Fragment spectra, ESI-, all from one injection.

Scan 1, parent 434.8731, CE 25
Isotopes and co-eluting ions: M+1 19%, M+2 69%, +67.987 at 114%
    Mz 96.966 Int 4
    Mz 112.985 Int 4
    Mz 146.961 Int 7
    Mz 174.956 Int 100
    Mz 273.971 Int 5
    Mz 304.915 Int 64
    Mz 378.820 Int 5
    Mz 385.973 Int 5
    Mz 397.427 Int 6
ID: Reads as inorganic or metal-containing ion. Elutes at 2.8 min.

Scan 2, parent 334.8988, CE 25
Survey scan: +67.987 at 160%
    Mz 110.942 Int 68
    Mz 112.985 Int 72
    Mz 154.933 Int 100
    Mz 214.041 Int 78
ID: Reads as inorganic or metal-containing ion. Elutes at 2.8 min.

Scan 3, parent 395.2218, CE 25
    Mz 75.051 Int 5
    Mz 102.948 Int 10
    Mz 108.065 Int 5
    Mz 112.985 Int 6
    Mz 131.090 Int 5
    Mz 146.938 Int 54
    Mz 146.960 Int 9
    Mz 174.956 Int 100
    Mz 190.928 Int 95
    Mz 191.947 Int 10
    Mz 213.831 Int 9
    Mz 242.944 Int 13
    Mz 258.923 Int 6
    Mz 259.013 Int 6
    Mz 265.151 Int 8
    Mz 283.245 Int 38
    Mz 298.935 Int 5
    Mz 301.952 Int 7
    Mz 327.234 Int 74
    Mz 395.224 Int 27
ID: Tentative composition C23H32NaO4-. Another ion of the same compound would help confirm this. Some main peaks are unassigned, so the spectrum may be mixed. The spectrum may be mixed. Elutes at 2.8 min.

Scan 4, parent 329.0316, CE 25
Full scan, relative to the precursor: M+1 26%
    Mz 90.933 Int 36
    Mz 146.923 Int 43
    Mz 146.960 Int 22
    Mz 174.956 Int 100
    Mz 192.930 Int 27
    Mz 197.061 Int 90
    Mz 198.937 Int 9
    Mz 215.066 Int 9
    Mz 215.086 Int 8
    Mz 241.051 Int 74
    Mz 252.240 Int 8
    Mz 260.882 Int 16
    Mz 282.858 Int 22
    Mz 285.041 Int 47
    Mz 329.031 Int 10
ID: Ion C16H9O8-, likely [M-H]- of C16H10O8; structure open. Some main peaks are unassigned, so the spectrum may be mixed. Elutes at 2.8 min.

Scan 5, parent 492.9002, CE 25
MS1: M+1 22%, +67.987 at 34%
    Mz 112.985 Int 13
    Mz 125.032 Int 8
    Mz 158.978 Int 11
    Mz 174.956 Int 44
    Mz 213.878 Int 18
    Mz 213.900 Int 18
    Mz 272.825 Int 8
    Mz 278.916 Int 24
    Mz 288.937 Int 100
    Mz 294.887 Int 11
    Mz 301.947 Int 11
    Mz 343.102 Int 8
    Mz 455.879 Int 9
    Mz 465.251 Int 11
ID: Reads as inorganic or metal-containing ion. Elutes at 2.8 min.

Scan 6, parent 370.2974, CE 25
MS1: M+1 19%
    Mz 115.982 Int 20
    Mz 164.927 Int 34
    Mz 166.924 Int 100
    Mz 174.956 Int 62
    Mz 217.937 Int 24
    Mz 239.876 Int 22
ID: Tentative composition C21H40NO4-. Some main peaks are unassigned, so the spectrum may be mixed. Elutes at 2.8 min.

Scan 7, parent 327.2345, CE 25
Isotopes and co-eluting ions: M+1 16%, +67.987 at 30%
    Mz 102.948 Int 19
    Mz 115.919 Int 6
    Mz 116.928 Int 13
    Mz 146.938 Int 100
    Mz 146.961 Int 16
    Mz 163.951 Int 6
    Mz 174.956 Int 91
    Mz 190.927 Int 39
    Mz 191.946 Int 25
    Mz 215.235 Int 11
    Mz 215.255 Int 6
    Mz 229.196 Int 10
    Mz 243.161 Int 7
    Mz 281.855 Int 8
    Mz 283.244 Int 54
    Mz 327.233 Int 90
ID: Ion formula C22H31O2-; adduct and structure open. Some main peaks are unassigned, so the spectrum may be mixed. Elutes at 2.9 min.

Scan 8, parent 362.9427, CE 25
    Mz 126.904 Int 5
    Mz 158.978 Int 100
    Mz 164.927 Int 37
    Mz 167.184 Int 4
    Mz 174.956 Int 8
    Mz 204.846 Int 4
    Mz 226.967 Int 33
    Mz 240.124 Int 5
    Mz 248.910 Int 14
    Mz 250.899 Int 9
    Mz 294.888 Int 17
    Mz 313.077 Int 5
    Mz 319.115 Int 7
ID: Reads as inorganic or metal-containing ion. The spectrum may be mixed. Elutes at 2.9 min.

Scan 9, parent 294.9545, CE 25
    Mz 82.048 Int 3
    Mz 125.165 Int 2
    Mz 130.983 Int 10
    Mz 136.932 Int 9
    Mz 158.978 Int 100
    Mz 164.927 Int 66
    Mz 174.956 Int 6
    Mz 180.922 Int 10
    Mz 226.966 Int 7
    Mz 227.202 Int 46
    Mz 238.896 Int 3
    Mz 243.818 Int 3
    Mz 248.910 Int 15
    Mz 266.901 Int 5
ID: Reads as inorganic or metal-containing ion. The spectrum may be mixed. Elutes at 2.9 min.

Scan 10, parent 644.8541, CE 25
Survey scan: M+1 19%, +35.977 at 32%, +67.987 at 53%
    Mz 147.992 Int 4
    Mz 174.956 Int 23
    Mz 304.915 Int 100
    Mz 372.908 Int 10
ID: Reads as inorganic or metal-containing ion. Elutes at 2.9 min.

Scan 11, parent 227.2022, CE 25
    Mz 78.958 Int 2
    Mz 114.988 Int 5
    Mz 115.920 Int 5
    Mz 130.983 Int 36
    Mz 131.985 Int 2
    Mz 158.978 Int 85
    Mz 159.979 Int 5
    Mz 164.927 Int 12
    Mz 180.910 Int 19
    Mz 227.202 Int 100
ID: Reads as inorganic or metal-containing ion. The spectrum may be mixed. Elutes at 2.9 min.

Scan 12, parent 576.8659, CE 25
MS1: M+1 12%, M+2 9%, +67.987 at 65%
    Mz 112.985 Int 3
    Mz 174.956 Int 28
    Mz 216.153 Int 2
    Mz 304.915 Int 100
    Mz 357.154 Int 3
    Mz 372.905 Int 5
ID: Reads as inorganic or metal-containing ion. Elutes at 2.9 min.

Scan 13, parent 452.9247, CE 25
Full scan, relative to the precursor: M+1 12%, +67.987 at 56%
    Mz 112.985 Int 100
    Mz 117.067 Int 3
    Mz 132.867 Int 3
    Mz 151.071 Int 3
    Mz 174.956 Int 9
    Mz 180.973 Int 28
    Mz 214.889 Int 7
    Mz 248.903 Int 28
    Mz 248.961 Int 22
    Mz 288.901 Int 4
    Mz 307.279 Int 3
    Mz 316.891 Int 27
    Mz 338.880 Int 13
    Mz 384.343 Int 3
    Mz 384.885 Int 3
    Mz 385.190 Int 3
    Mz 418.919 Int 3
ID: Reads as inorganic or metal-containing ion. Elutes at 2.9 min.

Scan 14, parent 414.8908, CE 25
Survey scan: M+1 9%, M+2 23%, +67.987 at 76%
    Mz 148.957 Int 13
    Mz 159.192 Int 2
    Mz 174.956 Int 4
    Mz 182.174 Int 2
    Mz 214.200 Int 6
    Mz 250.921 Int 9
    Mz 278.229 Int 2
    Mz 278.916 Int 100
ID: Reads as inorganic or metal-containing ion. Elutes at 2.9 min.

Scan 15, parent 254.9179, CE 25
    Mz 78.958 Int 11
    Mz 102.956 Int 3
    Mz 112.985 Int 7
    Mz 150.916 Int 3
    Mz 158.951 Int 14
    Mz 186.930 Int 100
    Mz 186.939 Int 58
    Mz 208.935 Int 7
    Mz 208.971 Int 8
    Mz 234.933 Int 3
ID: Reads as inorganic or metal-containing ion. The spectrum may be mixed. Elutes at 2.9 min.

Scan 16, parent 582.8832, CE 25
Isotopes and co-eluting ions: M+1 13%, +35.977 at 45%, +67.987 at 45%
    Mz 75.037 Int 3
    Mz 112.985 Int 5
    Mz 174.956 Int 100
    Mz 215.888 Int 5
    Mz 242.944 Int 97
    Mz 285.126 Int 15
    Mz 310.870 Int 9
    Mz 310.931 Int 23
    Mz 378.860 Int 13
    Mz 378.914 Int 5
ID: Reads as inorganic or metal-containing ion. Elutes at 2.9 min.

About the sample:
Organism: Homo sapiens
MS platform: ABI Sciex 6600 TripleTOF
Preparation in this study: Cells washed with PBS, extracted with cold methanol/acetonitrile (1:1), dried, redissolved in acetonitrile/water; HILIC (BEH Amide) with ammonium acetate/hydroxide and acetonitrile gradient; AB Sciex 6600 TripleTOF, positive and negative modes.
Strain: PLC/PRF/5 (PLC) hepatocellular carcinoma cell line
Material: Cultured cells
Genotype: wild type
Sample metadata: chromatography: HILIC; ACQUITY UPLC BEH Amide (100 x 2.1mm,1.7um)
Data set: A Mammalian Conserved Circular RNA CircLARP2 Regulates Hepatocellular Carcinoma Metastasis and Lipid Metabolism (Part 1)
